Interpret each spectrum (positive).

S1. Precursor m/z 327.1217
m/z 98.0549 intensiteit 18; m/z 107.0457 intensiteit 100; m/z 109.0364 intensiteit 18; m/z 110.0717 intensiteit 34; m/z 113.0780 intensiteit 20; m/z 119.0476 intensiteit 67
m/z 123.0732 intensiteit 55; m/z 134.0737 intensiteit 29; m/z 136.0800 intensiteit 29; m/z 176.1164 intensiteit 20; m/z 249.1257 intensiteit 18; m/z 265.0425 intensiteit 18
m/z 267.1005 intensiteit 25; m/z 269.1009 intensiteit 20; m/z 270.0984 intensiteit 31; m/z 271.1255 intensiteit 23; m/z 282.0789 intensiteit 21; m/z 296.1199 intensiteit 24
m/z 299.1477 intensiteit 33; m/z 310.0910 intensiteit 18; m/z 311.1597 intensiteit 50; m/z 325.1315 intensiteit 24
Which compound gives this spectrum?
Mass differences fit NH3 to 310.0910, C2H4O2 to 267.1005. Formula: undetermined. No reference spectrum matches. Elutes at 339 s.

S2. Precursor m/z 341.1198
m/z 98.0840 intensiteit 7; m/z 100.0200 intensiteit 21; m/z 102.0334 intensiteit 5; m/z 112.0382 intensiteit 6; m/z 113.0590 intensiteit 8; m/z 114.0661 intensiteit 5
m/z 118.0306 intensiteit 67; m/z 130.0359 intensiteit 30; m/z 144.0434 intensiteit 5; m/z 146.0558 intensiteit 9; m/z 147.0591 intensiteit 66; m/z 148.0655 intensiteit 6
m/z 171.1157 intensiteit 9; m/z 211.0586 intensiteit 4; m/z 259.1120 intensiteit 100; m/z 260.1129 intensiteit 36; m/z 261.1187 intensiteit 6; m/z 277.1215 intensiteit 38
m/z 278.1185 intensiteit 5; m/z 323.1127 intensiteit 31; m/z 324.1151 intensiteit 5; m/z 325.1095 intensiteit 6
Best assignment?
Tentative formulas, best first: C15H21N2O5S+ (score 0.08, explains 90%). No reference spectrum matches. Elutes at 305 s.

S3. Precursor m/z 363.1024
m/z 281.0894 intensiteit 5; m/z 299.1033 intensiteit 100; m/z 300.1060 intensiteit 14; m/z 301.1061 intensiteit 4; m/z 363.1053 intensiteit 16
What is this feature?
Tentative formulas, best first: C17H19N2O5S+ (score 0.18, explains 94%). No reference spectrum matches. Elutes at 304 s.

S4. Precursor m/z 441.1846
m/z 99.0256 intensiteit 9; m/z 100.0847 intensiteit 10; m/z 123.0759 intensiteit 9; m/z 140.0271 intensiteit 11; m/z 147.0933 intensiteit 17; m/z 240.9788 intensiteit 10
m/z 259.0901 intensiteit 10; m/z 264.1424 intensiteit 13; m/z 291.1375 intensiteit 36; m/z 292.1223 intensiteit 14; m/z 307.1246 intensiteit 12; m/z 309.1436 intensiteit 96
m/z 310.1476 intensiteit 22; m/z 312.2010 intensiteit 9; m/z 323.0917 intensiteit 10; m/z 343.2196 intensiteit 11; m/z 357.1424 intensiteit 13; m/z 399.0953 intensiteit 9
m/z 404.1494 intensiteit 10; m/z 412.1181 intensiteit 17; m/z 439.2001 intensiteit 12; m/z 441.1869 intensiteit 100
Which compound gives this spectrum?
Mass differences fit C5H8O4 to 309.1436. Fragments with one fitting formula: 100.0847 C4H10N3+. Formula: undetermined. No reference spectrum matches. Elutes at 296 s.

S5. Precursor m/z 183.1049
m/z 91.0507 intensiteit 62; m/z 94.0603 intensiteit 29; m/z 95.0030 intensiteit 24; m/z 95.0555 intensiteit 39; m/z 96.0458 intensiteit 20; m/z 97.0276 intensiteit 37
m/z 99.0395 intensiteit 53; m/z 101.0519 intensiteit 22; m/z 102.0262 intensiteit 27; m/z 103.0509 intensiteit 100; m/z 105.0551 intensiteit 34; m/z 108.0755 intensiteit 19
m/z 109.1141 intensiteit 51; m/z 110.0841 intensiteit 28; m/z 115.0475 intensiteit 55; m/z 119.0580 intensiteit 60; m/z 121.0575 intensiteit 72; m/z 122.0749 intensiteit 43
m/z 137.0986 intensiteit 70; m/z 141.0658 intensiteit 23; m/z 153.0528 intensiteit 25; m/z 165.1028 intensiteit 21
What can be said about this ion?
Mass differences fit CH2O2 to 137.0986. Formula: undetermined. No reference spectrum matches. Elutes at 367 s.

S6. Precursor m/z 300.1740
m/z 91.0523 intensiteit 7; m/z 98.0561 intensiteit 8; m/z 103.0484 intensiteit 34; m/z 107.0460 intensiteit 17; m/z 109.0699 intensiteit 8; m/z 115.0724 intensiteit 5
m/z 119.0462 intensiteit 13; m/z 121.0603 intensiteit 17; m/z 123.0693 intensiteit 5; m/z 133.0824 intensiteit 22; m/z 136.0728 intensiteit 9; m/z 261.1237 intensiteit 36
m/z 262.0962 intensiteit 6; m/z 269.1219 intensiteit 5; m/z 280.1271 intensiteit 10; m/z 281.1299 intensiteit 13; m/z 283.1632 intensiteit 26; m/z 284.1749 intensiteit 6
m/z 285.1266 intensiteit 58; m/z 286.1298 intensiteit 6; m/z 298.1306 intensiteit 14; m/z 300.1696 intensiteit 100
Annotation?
Fragments with one fitting formula: 103.0484 C3H7N2O2+. Formula: undetermined. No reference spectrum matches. Elutes at 334 s.

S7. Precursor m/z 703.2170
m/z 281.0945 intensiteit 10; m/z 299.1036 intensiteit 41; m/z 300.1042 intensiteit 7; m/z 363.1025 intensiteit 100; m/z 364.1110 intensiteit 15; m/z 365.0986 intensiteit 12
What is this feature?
Tentative formulas, best first: C41H35O11+ (score 0.19, explains 97%). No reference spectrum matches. Elutes at 314 s.

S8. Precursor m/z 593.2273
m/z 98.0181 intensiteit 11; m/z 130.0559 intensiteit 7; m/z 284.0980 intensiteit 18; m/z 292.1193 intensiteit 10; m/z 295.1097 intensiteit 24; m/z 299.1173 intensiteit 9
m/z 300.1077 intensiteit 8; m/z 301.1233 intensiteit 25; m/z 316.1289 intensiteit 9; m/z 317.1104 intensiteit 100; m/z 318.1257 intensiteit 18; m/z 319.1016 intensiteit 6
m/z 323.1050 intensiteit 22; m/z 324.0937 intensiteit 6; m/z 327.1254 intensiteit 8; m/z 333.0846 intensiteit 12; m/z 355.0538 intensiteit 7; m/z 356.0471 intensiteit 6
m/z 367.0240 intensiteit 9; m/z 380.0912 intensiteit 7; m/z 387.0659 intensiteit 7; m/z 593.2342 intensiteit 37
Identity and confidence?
Tentative formulas, best first: C27H37N4O9S+ (score 0.49, explains 100%). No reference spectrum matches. Elutes at 357 s.

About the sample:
Organism: Streptomyces
Mass spectrometer: micrOTOF-Q II
Insecticidal activity class: C
Method: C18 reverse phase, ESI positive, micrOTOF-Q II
Medium: A1 liquid medium
Setting: deep sea
Material: bacterial culture extract
Extract: ethyl acetate
Data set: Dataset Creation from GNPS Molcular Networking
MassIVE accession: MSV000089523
